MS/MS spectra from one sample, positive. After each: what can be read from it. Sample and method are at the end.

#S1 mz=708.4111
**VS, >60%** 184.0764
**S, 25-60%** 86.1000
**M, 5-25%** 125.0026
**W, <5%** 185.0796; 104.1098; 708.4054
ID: Tentatively the lipid PC 26:3;O4 (C34H62NO12P, [M+H]+). Elutes at 3.0 min.

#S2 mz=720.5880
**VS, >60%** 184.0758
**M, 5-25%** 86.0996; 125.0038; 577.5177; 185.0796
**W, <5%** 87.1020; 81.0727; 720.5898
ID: Ion C40H83NO7P+, likely [M+H]+ of C40H82NO7P; structure open. A better scan would help confirm this. Elutes at 7.3 min.
Peak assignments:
- 577.5177 C37H69O4+
- 720.5898 precursor

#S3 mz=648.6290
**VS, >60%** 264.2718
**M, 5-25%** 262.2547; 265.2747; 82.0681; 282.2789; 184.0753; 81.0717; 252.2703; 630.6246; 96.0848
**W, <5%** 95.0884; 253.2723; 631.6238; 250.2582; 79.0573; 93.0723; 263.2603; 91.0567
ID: The ion is C42H82NO3+. A better scan would help confirm this. Much of the strong signal is not assigned to this ion. Elutes at 7.2 min.

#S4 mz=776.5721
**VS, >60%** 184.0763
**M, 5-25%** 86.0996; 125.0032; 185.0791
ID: Best ion formula, uncertain: C42H81NO9P+. Likely class: Glycerophospholipids. What was isolated is the M+2 isotope of that ion. Elutes at 4.8 min.

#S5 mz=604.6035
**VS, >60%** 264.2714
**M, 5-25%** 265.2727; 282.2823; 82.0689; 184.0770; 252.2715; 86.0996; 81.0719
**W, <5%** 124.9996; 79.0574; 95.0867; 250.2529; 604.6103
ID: Best ion formula, uncertain: C40H78NO2+. Another ion of the same compound would help confirm this. Much of the strong signal is not assigned to this ion. Elutes at 7.3 min.

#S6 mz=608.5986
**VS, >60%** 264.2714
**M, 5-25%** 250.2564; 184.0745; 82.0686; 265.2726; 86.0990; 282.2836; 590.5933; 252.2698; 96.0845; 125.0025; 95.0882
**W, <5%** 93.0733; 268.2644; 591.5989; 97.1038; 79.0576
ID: The ion is C39H78NO3+. A better scan would help confirm this. Much of the strong signal is not assigned to this ion. Elutes at 7.1 min.

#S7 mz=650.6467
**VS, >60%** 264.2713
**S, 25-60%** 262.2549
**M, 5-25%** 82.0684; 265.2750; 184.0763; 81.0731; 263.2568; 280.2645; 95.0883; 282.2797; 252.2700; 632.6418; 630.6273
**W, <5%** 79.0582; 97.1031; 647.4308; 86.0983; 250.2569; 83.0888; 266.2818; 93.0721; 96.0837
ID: The ion is C42H84NO3+. A better scan would help confirm this. Much of the strong signal is not assigned to this ion. Elutes at 7.7 min.

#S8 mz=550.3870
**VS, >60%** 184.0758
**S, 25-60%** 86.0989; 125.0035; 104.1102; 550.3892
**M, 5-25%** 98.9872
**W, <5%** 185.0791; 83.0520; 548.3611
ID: Ion C28H57NO7P+, likely [M+H]+ of C28H56NO7P; structure open. A better scan would help confirm this. Elutes at 3.4 min.

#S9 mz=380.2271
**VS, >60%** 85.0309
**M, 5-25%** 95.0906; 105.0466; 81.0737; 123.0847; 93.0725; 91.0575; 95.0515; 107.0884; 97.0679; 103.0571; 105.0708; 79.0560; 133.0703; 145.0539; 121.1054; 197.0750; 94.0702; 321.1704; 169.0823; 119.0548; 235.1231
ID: Best ion formula, uncertain: C17H34NO8+. A better scan would help confirm this. Much of the strong signal is not assigned to this ion. Elutes at 2.6 min.

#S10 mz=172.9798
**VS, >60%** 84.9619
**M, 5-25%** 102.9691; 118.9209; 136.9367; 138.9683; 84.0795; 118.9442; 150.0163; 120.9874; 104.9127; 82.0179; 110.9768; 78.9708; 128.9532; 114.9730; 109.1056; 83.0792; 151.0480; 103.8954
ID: Reads as inorganic or metal-containing ion. Elutes at 0.5 min.

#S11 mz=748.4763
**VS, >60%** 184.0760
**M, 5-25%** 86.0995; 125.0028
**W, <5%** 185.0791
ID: Tentatively the lipid PC 30:3;O3 (C38H70NO11P, [M+H]+). Elutes at 3.4 min.

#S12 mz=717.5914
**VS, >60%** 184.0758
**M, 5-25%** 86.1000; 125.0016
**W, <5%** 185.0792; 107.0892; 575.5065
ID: No confident formula. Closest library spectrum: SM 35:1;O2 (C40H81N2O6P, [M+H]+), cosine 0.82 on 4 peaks; too weak to name it. Elutes at 5.4 min.

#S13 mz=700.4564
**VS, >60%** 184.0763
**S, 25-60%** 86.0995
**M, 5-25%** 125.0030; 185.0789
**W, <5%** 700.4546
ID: Best ion formula, uncertain: C35H68NNaO9P+. Another ion of the same compound would help confirm this. Elutes at 3.6 min.

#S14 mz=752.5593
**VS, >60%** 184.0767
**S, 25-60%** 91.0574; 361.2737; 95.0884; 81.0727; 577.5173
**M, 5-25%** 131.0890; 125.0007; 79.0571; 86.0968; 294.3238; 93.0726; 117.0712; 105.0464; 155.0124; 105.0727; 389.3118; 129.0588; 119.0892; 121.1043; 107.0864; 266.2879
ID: Best ion formula, uncertain: C43H79NO7P+. Likely class: Glycerophospholipids. Elutes at 8.6 min.
Peak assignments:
- 86.0968 C5H12N+
- 107.0864 C8H11+
- 361.2737 C23H37O3+
- 577.5173 C37H69O4+

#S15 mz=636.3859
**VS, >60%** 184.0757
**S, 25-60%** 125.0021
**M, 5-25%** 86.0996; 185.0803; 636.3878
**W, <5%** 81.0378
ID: Best ion formula, uncertain: C31H59NO10P+. Elutes at 8.8 min.

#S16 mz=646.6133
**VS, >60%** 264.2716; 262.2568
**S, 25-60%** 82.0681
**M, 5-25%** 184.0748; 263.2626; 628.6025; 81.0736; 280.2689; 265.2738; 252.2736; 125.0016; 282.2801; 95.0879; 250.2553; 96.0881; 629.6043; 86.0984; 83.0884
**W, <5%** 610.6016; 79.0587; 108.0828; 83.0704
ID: The ion is C42H80NO3+. A better scan would help confirm this. Much of the strong signal is not assigned to this ion. Elutes at 6.9 min.

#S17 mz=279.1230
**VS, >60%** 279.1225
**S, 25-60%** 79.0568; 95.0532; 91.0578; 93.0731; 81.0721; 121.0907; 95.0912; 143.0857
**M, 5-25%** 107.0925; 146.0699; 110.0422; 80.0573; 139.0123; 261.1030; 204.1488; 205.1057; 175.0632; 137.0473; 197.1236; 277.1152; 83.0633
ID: Best ion formula, uncertain: C15H19O5+. A better scan would help confirm this. Much of the strong signal is not assigned to this ion. Elutes at 2.4 min.

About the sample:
Organism: Mus musculus
Mass spectrometer: maXis
Health: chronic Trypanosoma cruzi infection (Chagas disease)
Material: heart tissue
Dataset: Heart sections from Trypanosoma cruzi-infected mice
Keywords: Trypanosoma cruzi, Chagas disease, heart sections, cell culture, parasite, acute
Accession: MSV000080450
